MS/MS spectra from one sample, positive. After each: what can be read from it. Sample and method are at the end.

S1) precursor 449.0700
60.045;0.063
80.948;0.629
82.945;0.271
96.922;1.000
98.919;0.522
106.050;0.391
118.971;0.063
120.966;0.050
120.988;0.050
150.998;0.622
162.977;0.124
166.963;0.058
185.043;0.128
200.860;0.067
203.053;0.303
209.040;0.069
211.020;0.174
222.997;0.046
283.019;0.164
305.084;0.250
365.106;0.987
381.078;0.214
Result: Small ions: 106.050 C3H8NO3+, 60.045 C2H6NO+. It comes off at 0.3 min.

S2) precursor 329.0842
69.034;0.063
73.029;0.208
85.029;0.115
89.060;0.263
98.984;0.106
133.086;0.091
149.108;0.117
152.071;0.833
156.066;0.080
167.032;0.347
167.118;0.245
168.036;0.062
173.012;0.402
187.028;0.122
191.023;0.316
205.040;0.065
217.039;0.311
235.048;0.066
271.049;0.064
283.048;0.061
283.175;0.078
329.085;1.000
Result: Neutral losses: C6H10O5 to 167.032. The ion is C12H18NaO9+. Another ion of the same compound would help confirm this. It comes off at 0.5 min.

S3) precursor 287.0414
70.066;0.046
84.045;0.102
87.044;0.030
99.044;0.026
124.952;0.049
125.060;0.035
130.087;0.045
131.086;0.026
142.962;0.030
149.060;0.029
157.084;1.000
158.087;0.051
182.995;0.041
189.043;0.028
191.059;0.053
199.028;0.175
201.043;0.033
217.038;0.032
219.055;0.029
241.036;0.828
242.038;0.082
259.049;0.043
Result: Neutral losses: CH2O2 to 241.036. Small ions: 84.045 C4H6NO+. It comes off at 0.7 min.

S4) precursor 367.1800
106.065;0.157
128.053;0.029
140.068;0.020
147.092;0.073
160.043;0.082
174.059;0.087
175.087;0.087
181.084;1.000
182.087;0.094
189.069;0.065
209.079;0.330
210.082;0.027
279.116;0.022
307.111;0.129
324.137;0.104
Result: Small ions: 147.092 C9H11N2+, 106.065 C7H8N+. It comes off at 1.3 min.

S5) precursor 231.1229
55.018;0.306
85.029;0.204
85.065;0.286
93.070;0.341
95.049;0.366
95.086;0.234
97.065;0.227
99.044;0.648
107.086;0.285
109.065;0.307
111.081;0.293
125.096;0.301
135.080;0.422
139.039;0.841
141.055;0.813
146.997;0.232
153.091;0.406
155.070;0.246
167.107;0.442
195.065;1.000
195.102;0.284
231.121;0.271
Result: Neutral losses: 2 H2O to 195.102, CH2O2 + H2O to 167.107, C6H10O4 to 85.065. The ion is C11H19O5+. Another ion of the same compound would help confirm this. Confidence 0.97. It comes off at 1.5 min.

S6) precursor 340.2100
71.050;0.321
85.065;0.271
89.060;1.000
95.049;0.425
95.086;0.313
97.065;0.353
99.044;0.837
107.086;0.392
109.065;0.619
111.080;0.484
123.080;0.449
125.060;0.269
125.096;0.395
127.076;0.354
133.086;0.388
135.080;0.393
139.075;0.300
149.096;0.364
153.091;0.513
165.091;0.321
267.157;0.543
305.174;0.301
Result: Neutral losses: H2O + NH3 to 305.174. Small ions: 127.076 C7H11O2+, 107.086 C8H11+, 95.086 C7H11+, 89.060 C4H9O2+, 71.050 C4H7O+. Often a marker: 89.060 (polyethylene glycol unit); isomers are possible. Formula candidates: C18H30NO5+, score 0.44; C16H31NNaO5+, score 0.09. It comes off at 2.2 min.

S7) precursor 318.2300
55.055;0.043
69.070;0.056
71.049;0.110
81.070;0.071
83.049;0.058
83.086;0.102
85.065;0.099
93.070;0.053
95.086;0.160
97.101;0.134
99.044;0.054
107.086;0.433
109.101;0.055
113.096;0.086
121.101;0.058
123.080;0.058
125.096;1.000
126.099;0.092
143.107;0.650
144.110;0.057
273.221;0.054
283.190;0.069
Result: Small ions: 107.086 C8H11+, 97.101 C7H13+, 95.086 C7H11+, 83.086 C6H11+, 71.049 C4H7O+. It comes off at 3.4 min.

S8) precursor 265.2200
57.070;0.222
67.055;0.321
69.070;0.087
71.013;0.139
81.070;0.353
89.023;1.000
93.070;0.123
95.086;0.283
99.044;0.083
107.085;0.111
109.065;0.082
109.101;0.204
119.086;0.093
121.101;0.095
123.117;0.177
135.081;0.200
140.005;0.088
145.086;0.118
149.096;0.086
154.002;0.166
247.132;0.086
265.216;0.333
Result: Small ions: 57.070 C4H9+. It comes off at 3.5 min.

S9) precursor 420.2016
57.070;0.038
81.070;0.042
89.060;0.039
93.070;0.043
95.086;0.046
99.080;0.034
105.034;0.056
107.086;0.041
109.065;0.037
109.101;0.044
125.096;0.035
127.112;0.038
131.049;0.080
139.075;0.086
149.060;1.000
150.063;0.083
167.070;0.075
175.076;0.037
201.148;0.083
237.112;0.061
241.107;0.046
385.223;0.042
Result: Best ion formula, uncertain: C22H30NO7+. Confidence 0.84. It comes off at 3.5 min.

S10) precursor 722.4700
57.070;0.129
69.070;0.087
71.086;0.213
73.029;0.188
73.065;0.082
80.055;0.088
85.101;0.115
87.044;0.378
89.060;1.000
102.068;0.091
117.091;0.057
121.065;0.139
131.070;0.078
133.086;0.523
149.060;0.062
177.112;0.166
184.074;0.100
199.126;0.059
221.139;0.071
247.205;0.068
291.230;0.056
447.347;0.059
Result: Small ions: 89.060 C4H9O2+, 87.044 C4H7O2+, 73.029 C3H5O2+, 71.086 C5H11+, 57.070 C4H9+. Often a marker: 89.060 (polyethylene glycol unit); isomers are possible. Formula candidates: C36H68NO13+, score 0.33. It comes off at 4.1 min.

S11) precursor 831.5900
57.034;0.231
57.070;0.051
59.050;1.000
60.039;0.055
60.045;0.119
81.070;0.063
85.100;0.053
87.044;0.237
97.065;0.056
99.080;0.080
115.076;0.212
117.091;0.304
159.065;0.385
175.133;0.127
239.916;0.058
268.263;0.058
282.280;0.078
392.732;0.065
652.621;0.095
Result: Small ions: 115.076 C6H11O2+, 87.044 C4H7O2+, 60.045 C2H6NO+, 59.050 C3H7O+, 57.034 C3H5O+. It comes off at 6.1 min.

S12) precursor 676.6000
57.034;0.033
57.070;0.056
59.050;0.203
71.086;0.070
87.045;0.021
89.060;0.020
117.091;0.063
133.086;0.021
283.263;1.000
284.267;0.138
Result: Small ions: 71.086 C5H11+, 59.050 C3H7O+, 57.070 C4H9+. Formula candidates: C39H83NO5P+, score 0.29; C46H78NO2+, score 0.26. It comes off at 6.1 min.

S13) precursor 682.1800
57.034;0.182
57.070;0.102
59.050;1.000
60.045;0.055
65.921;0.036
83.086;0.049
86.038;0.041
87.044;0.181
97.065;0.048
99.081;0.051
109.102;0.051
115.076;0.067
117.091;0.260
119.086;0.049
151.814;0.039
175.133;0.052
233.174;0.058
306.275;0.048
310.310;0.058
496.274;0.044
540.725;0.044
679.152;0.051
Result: Small ions: 117.091 C6H13O2+, 87.044 C4H7O2+, 59.050 C3H7O+, 57.070 C4H9+, 57.034 C3H5O+. It comes off at 6.2 min.

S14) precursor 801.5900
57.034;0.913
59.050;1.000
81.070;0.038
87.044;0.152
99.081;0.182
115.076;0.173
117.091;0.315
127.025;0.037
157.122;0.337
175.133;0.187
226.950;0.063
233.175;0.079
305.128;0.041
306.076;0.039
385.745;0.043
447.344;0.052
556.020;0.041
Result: Small ions: 117.091 C6H13O2+, 115.076 C6H11O2+, 87.044 C4H7O2+, 59.050 C3H7O+, 57.034 C3H5O+. It comes off at 6.7 min.

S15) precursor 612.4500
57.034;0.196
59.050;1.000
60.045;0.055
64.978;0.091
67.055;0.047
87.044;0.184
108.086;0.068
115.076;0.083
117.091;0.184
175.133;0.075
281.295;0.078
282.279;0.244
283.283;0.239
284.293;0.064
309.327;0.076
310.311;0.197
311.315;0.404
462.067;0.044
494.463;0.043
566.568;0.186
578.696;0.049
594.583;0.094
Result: Small ions: 117.091 C6H13O2+, 115.076 C6H11O2+, 87.044 C4H7O2+, 59.050 C3H7O+, 57.034 C3H5O+. It comes off at 7.0 min.

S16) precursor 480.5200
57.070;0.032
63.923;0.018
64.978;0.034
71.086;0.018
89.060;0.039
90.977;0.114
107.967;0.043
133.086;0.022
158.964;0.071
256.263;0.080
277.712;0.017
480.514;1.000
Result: Small ions: 89.060 C4H9O2+, 71.086 C5H11+, 57.070 C4H9+. Often a marker: 89.060 (polyethylene glycol unit); isomers are possible. It comes off at 7.1 min.

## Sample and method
Organism: Homo sapiens
Mass spectrometer: Q Exactive
Extract: ethanol-water (9:1)
Method: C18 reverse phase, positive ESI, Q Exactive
Material: oral cavity swab
Time: day 0
Repository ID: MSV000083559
